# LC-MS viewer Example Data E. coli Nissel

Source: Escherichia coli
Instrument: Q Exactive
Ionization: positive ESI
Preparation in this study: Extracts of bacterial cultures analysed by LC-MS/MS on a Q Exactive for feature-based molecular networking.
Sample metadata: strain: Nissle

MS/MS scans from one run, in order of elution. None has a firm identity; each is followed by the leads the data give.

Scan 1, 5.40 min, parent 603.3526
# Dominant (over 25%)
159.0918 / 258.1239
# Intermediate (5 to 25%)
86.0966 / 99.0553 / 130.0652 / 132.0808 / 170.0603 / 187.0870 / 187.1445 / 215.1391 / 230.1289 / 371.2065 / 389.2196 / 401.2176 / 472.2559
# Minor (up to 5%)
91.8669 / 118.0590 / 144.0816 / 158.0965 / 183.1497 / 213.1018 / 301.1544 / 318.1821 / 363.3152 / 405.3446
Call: C30H47N6O7+; most likely C30H46N6O7 as [M+H]+. No structure assigned. Estimated probability 0.77.
Peaks: 86.0966 = C5H12N+ | 99.0553 = C4H7N2O+ | 130.0652 = C9H8N+ | 132.0808 = C9H10N+ | 158.0965 = C11H12N+ | 159.0918 = C10H11N2+ | 170.0603 = C11H8NO+ | 187.0870 = C11H11N2O+ | 187.1445 = C9H19N2O2+ | 215.1391 = C10H19N2O3+ | 230.1289 = C13H16N3O+ | 258.1239 = C14H16N3O2+ | 318.1821 = C17H24N3O3+ | 389.2196 = C20H29N4O4+ | 401.2176 = C21H29N4O4+ | 472.2559 = C24H34N5O5+ (loss of C6H13NO2)

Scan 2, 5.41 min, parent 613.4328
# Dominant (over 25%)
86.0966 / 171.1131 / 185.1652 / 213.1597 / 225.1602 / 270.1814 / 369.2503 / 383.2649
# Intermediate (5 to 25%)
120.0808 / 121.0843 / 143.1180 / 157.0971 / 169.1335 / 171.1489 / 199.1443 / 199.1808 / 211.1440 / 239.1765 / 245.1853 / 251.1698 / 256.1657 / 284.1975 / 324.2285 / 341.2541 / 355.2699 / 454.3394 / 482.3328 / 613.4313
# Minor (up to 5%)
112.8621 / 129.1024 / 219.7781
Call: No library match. Candidate ion formulas, none certain: C35H57N4O5+ 0.15. Small ions: 171.1131 C8H15N2O2+, 169.1335 C9H17N2O+, 157.0971 C7H13N2O2+, 143.1180 C7H15N2O+, 120.0808 C8H10N+, 86.0966 C5H12N+. Often a marker: 120.0808 (phenylalanine immonium), 86.0966 (leucine or isoleucine immonium); isomers are possible.

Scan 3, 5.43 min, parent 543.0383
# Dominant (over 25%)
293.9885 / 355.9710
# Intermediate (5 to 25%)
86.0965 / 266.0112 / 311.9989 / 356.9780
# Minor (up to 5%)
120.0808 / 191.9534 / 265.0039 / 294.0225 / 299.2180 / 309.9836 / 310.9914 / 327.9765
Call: Likely inorganic or metal-containing ion. Estimated probability 0.80.

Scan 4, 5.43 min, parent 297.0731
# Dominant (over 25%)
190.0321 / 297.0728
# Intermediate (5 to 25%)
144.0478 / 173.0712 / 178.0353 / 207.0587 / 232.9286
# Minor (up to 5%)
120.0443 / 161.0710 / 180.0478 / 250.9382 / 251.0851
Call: Likely OCC1CSC(C2CSC(c3ccccc3O)=N2)N1 (C13H16N2O2S2, [M+H]+). Likely class: Phenols. Estimated probability 0.78.
Structure candidates for C13H16N2O2S2 [M+H]+, most likely first: OCC1CSC(C2CSC(c3ccccc3O)=N2)N1 (0.78) | not listed (0.22)
Peaks: 144.0478 = C6H10NOS+ (loss of C7H7NOS) | 173.0712 = C10H9N2O+ (loss of C3H8OS2) | 178.0353 = C6H12NOS2+ (loss of C7H5NO) | 190.0321 = C10H8NOS+ (loss of C3H9NOS) | 207.0587 = C10H11N2OS+ (loss of C3H6OS) | 297.0728 = precursor

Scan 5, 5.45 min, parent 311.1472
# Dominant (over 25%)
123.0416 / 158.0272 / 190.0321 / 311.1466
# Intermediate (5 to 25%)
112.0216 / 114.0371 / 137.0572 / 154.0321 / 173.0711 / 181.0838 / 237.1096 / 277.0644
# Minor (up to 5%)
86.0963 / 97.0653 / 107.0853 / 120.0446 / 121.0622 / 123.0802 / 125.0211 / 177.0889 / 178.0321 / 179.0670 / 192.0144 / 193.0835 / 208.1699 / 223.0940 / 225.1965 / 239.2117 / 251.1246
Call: Best ion formula, uncertain: C14H24NaO6+. This scan alone may not settle the call.

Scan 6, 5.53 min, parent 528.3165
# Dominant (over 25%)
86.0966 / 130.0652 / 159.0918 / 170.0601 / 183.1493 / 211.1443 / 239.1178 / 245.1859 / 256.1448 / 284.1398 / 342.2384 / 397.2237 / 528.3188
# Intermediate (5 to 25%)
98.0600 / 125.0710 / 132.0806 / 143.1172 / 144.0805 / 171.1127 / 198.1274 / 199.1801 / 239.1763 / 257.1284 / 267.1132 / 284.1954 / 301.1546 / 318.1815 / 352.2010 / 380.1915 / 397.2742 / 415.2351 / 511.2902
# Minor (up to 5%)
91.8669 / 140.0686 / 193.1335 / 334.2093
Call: C28H42N5O5+; most likely C28H41N5O5 as [M+H]+. No structure assigned. This scan alone may not settle the call. Estimated probability 0.82.
Peaks: 86.0966 = C5H12N+ | 98.0600 = C5H8NO+ | 125.0710 = C6H9N2O+ | 130.0652 = C9H8N+ | 132.0806 = C9H10N+ | 143.1172 = C7H15N2O+ | 144.0805 = C10H10N+ | 159.0918 = C10H11N2+ | 170.0601 = C11H8NO+ | 171.1127 = C8H15N2O2+ | 183.1493 = C10H19N2O+ | 198.1274 = C14H16N+ | 199.1801 = C11H23N2O+ | 211.1443 = C11H19N2O2+ | 239.1178 = C15H15N2O+ | 239.1763 = C13H23N2O2+ | 245.1859 = C12H25N2O3+ | 256.1448 = C15H18N3O+ | 257.1284 = C15H17N2O2+ | 267.1132 = C16H15N2O2+ | 284.1398 = C16H18N3O2+ | 301.1546 = C17H21N2O3+ | 318.1815 = C17H24N3O3+ | 334.2093 = C13H28N5O5+ (loss of C15H14) | 342.2384 = C17H32N3O4+ (loss of C11H10N2O) | 352.2010 = C21H26N3O2+ (loss of C7H16N2O3) | 380.1915 = C17H26N5O5+ (loss of C11H16) | 397.2237 = C22H29N4O3+ (loss of C6H13NO2) | 415.2351 = C22H31N4O4+ (loss of C6H11NO) | 511.2902 = C28H39N4O5+ (loss of NH3) | 528.3188 = precursor

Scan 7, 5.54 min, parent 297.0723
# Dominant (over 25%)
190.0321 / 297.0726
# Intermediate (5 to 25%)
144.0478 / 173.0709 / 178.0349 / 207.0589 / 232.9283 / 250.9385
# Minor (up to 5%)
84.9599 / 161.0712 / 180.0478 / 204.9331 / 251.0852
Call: Likely OCC1CSC(C2CSC(c3ccccc3O)=N2)N1 (C13H16N2O2S2, [M+H]+). Likely class: Phenols. Estimated probability 0.77.
Structure candidates for C13H16N2O2S2 [M+H]+, most likely first: OCC1CSC(C2CSC(c3ccccc3O)=N2)N1 (0.77) | not listed (0.23)
Peaks: 144.0478 = C6H10NOS+ (loss of C7H7NOS) | 173.0709 = C10H9N2O+ (loss of C3H8OS2) | 178.0349 = C6H12NOS2+ (loss of C7H5NO) | 190.0321 = C10H8NOS+ (loss of C3H9NOS) | 207.0589 = C10H11N2OS+ (loss of C3H6OS) | 251.0852 = C12H15N2O2S+ (loss of CH2S) | 297.0726 = precursor

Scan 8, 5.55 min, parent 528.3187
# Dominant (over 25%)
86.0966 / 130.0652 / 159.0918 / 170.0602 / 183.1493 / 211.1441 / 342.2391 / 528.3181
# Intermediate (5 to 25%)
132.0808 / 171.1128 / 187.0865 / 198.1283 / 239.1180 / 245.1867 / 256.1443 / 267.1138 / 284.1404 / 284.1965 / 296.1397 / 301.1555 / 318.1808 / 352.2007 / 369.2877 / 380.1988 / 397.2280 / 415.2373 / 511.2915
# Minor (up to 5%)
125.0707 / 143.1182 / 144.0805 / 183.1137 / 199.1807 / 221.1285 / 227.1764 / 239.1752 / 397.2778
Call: C28H42N5O5+; most likely C28H41N5O5 as [M+H]+. No structure assigned. This scan alone may not settle the call. Estimated probability 0.90.
Peaks: 86.0966 = C5H12N+ | 130.0652 = C9H8N+ | 132.0808 = C9H10N+ | 144.0805 = C10H10N+ | 159.0918 = C10H11N2+ | 170.0602 = C11H8NO+ | 171.1128 = C8H15N2O2+ | 183.1137 = C9H15N2O2+ | 183.1493 = C10H19N2O+ | 187.0865 = C11H11N2O+ | 198.1283 = C14H16N+ | 199.1807 = C11H23N2O+ | 211.1441 = C11H19N2O2+ | 221.1285 = C12H17N2O2+ | 227.1764 = C12H23N2O2+ | 239.1180 = C15H15N2O+ | 245.1867 = C12H25N2O3+ | 256.1443 = C15H18N3O+ | 267.1138 = C16H15N2O2+ | 284.1404 = C16H18N3O2+ | 284.1965 = C14H26N3O3+ | 296.1397 = C17H18N3O2+ | 301.1555 = C17H21N2O3+ | 318.1808 = C17H24N3O3+ | 342.2391 = C17H32N3O4+ (loss of C11H10N2O) | 352.2007 = C21H26N3O2+ (loss of C7H16N2O3) | 397.2280 = C27H29N2O+ (loss of CH13N3O4) | 415.2373 = C27H31N2O2+ (loss of CH11N3O3) | 511.2915 = C28H39N4O5+ (loss of NH3) | 528.3181 = precursor

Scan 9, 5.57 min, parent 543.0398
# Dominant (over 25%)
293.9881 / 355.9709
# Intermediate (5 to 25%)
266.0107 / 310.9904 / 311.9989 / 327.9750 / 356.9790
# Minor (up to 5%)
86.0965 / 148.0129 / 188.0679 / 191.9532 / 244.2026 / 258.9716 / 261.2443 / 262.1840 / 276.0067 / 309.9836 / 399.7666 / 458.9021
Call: Likely inorganic or metal-containing ion. Estimated probability 0.80.

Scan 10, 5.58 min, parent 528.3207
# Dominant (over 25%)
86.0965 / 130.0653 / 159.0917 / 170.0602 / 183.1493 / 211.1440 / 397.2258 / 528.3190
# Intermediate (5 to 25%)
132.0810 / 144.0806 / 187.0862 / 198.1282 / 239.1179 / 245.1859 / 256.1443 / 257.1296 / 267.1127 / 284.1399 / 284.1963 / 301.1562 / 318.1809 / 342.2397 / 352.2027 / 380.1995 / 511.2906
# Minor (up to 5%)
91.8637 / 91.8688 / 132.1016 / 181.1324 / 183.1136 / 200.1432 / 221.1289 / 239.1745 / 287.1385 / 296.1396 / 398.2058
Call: C28H42N5O5+; most likely C28H41N5O5 as [M+H]+. No structure assigned. This scan alone may not settle the call. Estimated probability 0.75.
Peaks: 86.0965 = C5H12N+ | 130.0653 = C9H8N+ | 132.0810 = C9H10N+ | 144.0806 = C10H10N+ | 159.0917 = C10H11N2+ | 170.0602 = C11H8NO+ | 183.1493 = C10H19N2O+ | 187.0862 = C11H11N2O+ | 198.1282 = C14H16N+ | 211.1440 = C11H19N2O2+ | 221.1289 = C12H17N2O2+ | 239.1179 = C15H15N2O+ | 245.1859 = C12H25N2O3+ | 256.1443 = C15H18N3O+ | 257.1296 = C15H17N2O2+ | 267.1127 = C16H15N2O2+ | 284.1399 = C16H18N3O2+ | 284.1963 = C14H26N3O3+ | 296.1396 = C17H18N3O2+ | 301.1562 = C17H21N2O3+ | 318.1809 = C17H24N3O3+ | 342.2397 = C17H32N3O4+ (loss of C11H10N2O) | 352.2027 = C21H26N3O2+ (loss of C7H16N2O3) | 398.2058 = C22H28N3O4+ (loss of C6H14N2O) | 511.2906 = C28H39N4O5+ (loss of NH3) | 528.3190 = precursor

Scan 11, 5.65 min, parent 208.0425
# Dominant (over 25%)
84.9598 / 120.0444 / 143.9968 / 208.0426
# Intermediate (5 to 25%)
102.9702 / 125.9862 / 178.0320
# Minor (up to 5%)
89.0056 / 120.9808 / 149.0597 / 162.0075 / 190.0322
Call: Composition C10H10NO2S+; not identified further. This scan alone may not settle the call. Some main peaks are unassigned, so the spectrum may be mixed.

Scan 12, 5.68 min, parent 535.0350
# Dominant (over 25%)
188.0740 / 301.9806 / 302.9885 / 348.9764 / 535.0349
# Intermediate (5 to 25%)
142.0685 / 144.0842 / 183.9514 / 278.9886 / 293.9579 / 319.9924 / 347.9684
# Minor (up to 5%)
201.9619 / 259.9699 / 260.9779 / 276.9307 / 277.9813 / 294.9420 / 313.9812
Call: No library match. Candidate ion formulas, none certain: C14H19N2O18S+ 0.25.

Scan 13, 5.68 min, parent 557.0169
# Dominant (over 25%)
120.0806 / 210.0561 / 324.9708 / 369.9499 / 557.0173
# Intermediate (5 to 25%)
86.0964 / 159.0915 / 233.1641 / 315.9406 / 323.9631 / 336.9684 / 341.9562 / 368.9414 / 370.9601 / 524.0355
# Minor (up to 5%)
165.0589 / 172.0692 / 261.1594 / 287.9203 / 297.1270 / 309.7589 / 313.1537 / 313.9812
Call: Likely inorganic or metal-containing ion. Estimated probability 0.80.

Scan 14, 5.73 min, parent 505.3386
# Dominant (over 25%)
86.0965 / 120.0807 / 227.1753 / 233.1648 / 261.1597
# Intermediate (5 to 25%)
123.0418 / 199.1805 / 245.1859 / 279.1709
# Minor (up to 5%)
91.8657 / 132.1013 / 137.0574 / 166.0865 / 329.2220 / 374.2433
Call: Tentatively CC(C)CC(N)C(=O)NC(CC(C)C)C(=O)NC(CC(C)C)C(=O)NC(Cc1ccccc1)C(=O)O or a related isomer (C27H44N4O5, [M+H]+). Likely class: Polypeptides. Estimated probability 0.52.
Structure candidates for C27H44N4O5 [M+H]+, most likely first: CC(C)CC(N)C(=O)NC(CC(C)C)C(=O)NC(CC(C)C)C(=O)NC(Cc1ccccc1)C(=O)O (0.16) | CCC(C)C(N)C(=O)NC(C(=O)NC(C(=O)NC(Cc1ccccc1)C(=O)O)C(C)CC)C(C)CC (0.06) | not listed (0.78)
Peaks: 86.0965 = C5H12N+ | 120.0807 = C8H10N+ | 199.1805 = C11H23N2O+ | 227.1753 = C12H23N2O2+ | 233.1648 = C14H21N2O+ | 245.1859 = C12H25N2O3+ | 261.1597 = C15H21N2O2+ | 279.1709 = C15H23N2O3+

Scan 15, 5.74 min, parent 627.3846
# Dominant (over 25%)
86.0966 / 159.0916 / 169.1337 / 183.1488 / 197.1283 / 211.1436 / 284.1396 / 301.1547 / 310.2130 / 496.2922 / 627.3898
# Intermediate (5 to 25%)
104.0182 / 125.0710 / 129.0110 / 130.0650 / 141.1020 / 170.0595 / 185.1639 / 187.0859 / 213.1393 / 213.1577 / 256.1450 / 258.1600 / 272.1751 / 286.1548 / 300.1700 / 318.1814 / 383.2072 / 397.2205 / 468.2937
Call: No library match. No confident formula. Small ions: 169.1337 C9H17N2O+, 159.0916 C10H11N2+, 130.0650 C9H8N+, 125.0710 C6H9N2O+, 86.0966 C5H12N+. Often a marker: 159.0916 (tryptophan immonium), 86.0966 (leucine or isoleucine immonium); isomers are possible.

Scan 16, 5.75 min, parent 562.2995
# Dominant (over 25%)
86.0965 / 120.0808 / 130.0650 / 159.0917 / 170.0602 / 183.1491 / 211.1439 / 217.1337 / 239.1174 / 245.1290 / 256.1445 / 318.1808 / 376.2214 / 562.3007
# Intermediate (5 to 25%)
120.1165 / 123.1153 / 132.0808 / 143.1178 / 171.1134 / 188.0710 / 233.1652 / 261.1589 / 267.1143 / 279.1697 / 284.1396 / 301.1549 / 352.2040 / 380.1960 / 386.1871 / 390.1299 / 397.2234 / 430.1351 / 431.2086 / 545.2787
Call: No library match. No confident formula. Small ions: 159.0917 C10H11N2+, 132.0808 C9H10N+, 130.0650 C9H8N+, 120.0808 C8H10N+, 86.0965 C5H12N+. Often a marker: 159.0917 (tryptophan immonium), 130.0650 (indole methylene), 120.0808 (phenylalanine immonium); isomers are possible.
